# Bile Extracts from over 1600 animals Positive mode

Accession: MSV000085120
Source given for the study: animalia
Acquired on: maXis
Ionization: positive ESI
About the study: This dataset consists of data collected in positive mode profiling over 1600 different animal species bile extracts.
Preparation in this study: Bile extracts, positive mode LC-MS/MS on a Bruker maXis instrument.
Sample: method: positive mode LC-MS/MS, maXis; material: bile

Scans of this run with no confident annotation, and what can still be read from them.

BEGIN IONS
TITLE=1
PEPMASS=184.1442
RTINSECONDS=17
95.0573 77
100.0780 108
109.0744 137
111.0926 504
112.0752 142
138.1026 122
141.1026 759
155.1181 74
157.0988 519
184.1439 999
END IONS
Mass differences fit C2H6O to 138.1026. By mass alone: 111.0926 C6H11N2+. No formula scored well. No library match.

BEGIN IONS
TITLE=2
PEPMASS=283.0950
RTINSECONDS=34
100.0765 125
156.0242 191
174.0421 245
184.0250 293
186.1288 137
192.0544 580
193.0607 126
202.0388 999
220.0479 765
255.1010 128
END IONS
Mass differences fit CO to 255.1010. By mass alone: 100.0765 C5H10NO+. No formula scored well. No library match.

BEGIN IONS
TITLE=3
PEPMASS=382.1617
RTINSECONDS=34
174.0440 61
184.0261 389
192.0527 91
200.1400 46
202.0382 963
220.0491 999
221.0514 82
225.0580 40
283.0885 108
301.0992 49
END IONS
Ranked ion formulas (unconfirmed): C14H28N3O7S+ (score 0.10, explains 94%). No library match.

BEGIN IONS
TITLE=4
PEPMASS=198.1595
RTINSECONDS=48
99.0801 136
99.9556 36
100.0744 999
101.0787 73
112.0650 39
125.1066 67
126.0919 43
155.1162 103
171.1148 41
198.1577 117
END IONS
Ranked ion formulas (unconfirmed): C10H20N3O+ (score 0.58, explains 63%). The first would be C10H19N3O as [M+H]+. If C10H20N3O+: fragment formulas: 155.1162 C8H15N2O+, 126.0919 C7H12NO+, 125.1066 C7H13N2+, 100.0744 C5H10NO+, 99.0801 C6H11O+. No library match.

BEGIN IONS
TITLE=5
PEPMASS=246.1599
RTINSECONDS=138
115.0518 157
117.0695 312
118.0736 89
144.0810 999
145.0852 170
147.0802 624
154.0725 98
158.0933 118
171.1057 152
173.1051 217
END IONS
By mass alone: 144.0810 C10H10N+, 117.0695 C9H9+. Ranked ion formulas (unconfirmed): C14H20N3O+ (score 0.08, explains 51%). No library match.

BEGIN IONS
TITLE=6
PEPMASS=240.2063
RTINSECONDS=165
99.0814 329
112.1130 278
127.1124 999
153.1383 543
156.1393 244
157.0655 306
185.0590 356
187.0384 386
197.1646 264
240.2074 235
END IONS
By mass alone: 156.1393 C9H18NO+, 153.1383 C9H17N2+, 127.1124 C8H15O+, 112.1130 C7H14N+, 99.0814 C6H11O+. No formula scored well. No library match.

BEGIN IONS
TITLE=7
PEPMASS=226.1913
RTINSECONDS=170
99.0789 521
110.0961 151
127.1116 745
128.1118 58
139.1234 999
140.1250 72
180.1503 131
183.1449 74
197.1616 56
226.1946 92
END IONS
Mass differences fit C2H6O to 180.1503. By mass alone: 139.1234 C8H15N2+, 110.0961 C7H12N+. No formula scored well. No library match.

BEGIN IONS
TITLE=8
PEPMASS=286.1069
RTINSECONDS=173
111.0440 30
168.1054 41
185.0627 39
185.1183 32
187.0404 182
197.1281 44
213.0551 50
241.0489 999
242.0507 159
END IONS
Mass differences fit C2H7N to 241.0489. Ranked ion formulas (unconfirmed): C16H16NO4+ (score 0.67, explains 73%). The first would be C16H15NO4 as [M+H]+. If C16H16NO4+: main product ions: 241.0489 C14H9O4+, 213.0551 C13H9O3+. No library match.

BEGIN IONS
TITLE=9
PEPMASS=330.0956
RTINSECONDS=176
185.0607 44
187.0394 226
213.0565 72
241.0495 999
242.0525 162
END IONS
Tentative composition C17H16NO6+. This ion alone may not settle the call. (p = 0.70).
Peak assignments: 185.0607: C12H9O2+; 187.0394: C11H7O3+; 241.0495: C14H9O4+ (loss of C3H7NO2)

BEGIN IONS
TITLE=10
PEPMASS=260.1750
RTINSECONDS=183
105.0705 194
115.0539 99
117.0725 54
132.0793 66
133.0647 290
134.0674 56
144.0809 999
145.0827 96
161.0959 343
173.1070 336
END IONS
By mass alone: 144.0809 C10H10N+, 115.0539 C9H7+, 105.0705 C8H9+. Ranked ion formulas (unconfirmed): C15H22N3O+ (score 0.34, explains 71%). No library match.

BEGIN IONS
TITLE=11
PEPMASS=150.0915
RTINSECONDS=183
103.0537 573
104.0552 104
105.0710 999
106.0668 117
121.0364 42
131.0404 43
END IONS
Tentative composition C9H12NO+. Possibly formed in the source. (p = 0.50).
Peak assignments: 103.0537: C8H7+ (loss of CH5NO); 105.0710: C8H9+ (loss of CH3NO)

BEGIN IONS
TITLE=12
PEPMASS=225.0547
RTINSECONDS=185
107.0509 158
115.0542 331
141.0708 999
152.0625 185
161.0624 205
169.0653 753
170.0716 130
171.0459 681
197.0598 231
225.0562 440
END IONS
Mass differences fit CO to 197.0598. By mass alone: 115.0542 C9H7+. No formula scored well. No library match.

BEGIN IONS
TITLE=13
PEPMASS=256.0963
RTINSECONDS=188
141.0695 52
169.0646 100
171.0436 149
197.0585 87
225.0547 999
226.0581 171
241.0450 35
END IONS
Mass differences fit CH5N to 225.0547. Ranked ion formulas (unconfirmed): C15H14NO3+ (score 0.87, explains 67%). The first would be C15H13NO3 as [M+H]+. If C15H14NO3+: main product ions: 225.0547 C14H9O3+, 197.0585 C13H9O2+, 171.0436 C11H7O2+, 169.0646 C12H9O+, 141.0695 C11H9+. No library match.

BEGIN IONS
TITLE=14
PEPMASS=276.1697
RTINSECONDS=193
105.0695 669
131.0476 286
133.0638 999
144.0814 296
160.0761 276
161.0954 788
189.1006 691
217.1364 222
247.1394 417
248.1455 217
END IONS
By mass alone: 144.0814 C10H10N+, 105.0695 C8H9+. Ranked ion formulas (unconfirmed): C15H22N3O2+ (score 0.26, explains 67%). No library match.

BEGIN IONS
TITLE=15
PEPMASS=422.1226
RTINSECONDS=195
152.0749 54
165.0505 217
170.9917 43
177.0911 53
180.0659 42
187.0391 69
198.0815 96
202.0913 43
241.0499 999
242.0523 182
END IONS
No formula scored well. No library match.

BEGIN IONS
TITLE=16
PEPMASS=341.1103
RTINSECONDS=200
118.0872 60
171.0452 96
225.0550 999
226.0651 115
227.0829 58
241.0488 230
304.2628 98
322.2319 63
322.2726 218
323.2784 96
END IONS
Likely formula C16H18N2O5 ([M+Na]+, ion C16H18N2NaO5+). This ion alone may not settle the call. (p = 0.87).
Peak assignments: 118.0872: C5H12NO2+; 171.0452: C11H7O2+; 225.0550: C14H9O3+; 227.0829: C13H11N2O2+; 241.0488: C14H9O4+

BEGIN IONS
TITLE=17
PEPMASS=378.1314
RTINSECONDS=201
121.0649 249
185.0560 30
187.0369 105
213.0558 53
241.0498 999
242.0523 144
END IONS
Tentative composition C22H20NO5+. (p = 0.70).
Peak assignments: 121.0649: C8H9O+; 187.0369: C11H7O3+; 213.0558: C13H9O3+; 241.0498: C14H9O4+

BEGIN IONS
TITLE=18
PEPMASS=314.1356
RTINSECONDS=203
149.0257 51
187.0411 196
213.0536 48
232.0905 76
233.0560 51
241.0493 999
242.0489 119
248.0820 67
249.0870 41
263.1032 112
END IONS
Tentative composition C18H20NO4+. (p = 0.76).
Peak assignments: 213.0536: C13H9O3+; 241.0493: C14H9O4+ (loss of C4H11N)

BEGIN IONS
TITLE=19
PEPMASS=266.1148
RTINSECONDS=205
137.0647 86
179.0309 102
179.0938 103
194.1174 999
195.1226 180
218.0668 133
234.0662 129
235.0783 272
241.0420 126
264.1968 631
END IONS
Tentative composition C15H17NNaO2+. This ion alone may not settle the call.

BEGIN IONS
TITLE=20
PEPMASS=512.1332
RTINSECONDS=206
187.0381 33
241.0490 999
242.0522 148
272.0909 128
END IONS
Ranked ion formulas (unconfirmed): C22H26NO13+ (score 0.18, explains 100%). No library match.

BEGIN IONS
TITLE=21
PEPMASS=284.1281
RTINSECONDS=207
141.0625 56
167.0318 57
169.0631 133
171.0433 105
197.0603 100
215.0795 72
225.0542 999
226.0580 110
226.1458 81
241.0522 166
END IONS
Tentative composition C17H18NO3+. (p = 0.58).
Peak assignments: 169.0631: C12H9O+; 171.0433: C11H7O2+; 197.0603: C13H9O2+ (loss of C4H9NO); 225.0542: C14H9O3+ (loss of C3H9N)

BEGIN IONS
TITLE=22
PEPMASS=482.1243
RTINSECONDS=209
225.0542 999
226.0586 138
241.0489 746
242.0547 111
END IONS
Ranked ion formulas (unconfirmed): C19H25NNaO12+ (score 0.37, explains 100%). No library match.

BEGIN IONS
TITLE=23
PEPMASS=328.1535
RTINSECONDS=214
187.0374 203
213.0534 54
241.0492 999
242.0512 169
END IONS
Tentative composition C19H22NO4+. (p = 0.80).
Peak assignments: 187.0374: C11H7O3+; 213.0534: C13H9O3+; 241.0492: C14H9O4+ (loss of C5H13N)

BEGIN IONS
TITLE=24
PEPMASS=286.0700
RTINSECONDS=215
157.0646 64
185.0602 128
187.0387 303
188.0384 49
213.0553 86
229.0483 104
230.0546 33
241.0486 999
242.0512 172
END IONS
Tentative composition C15H12NO5+. (p = 0.78).
Peak assignments: 157.0646: C11H9O+; 185.0602: C12H9O2+; 187.0387: C11H7O3+ (loss of C4H5NO2); 213.0553: C13H9O3+ (loss of C2H3NO2); 229.0483: C13H9O4+ (loss of C2H3NO); 241.0486: C14H9O4+ (loss of CH3NO)

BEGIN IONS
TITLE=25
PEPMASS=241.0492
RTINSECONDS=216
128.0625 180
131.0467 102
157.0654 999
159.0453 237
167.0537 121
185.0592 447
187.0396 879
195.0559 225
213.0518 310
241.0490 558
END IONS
No formula scored well. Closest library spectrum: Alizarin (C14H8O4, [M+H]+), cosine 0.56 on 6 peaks; too weak to name it.

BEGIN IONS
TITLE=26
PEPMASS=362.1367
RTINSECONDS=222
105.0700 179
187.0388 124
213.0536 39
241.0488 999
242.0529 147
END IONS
By mass alone: 105.0700 C8H9+. Ranked ion formulas (unconfirmed): C14H24N3O6S+ (score 0.13, explains 100%). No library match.

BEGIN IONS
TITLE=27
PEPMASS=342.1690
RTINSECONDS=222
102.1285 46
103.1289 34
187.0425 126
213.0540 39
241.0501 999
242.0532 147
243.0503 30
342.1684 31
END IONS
Tentative composition C20H24NO4+. (p = 0.80).
Peak assignments: 102.1285: C6H16N+; 241.0501: C14H9O4+; 342.1684: C20H24NO4+ (precursor)

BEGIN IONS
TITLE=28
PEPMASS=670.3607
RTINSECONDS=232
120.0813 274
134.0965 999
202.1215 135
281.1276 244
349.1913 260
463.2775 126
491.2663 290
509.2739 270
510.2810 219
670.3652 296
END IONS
By mass alone: 134.0965 C9H12N+, 120.0813 C8H10N+. Often a marker: 120.0813 (phenylalanine immonium); isomers are possible. No formula scored well. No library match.

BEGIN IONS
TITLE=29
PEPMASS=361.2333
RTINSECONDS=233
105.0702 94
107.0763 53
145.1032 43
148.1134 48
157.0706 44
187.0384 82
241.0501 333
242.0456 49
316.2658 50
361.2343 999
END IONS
By mass alone: 105.0702 C8H9+. No formula scored well. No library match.

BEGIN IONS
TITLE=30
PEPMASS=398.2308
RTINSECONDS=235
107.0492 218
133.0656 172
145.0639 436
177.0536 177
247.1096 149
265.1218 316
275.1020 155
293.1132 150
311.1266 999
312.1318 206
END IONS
Tentative composition C24H32NO4+. (p = 0.56).
Peak assignments: 107.0492: C7H7O+; 133.0656: C9H9O+; 145.0639: C10H9O+; 177.0536: C10H9O3+; 265.1218: C18H17O2+; 311.1266: C19H19O4+ (loss of C5H13N)

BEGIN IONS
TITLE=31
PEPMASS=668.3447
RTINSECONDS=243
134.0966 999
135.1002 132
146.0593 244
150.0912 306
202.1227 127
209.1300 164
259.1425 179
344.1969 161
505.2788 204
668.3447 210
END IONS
By mass alone: 134.0966 C9H12N+. No formula scored well. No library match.

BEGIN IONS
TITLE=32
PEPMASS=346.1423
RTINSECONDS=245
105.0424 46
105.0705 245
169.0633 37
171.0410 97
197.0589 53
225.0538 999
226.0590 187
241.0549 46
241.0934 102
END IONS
Tentative composition C20H21NNaO3+. This ion alone may not settle the call. (p = 0.58).
Peak assignments: 105.0705: C8H9+; 171.0410: C9H8NaO2+; 197.0589: C13H9O2+; 225.0538: C14H9O3+

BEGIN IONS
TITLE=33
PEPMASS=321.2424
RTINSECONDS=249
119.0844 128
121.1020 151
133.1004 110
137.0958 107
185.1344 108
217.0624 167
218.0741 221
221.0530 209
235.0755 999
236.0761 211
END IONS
Composition C20H33O3+; not identified further. A better scan would help confirm this. Some main peaks are unassigned, so the spectrum may be mixed.

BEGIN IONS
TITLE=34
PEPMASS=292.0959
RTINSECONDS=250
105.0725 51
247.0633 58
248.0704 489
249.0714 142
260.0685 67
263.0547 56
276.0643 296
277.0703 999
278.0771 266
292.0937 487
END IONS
[M+H]+ of C18H13NO3; a weak lead is Lysicamine, COc1cc2ccnc3c2c(c1OC)-c1ccccc1C3=O or something close to it. (p = 0.63).
Peak assignments: 248.0704: C16H10NO2+ (loss of C2H4O); 260.0685: C17H10NO2+ (loss of CH4O); 276.0643: C17H10NO3+ (loss of CH4); 292.0937: C18H14NO3+ (precursor)
Possible structures for C18H13NO3 [M+H]+ (probability): 0.29 Lysicamine, COc1cc2ccnc3c2c(c1OC)-c1ccccc1C3=O; 0.07 Pareitropone, COc1cc2ccnc3c2c(c1OC)-c1ccc(=O)ccc1-3; 0.05 COc1cc2ccnc3c2c(c1OC)-c1cccc(=O)cc1-3; 0.05 COc1cc2ccnc3c2c(c1OC)C(=O)c1ccccc1-3; 0.54 none of these
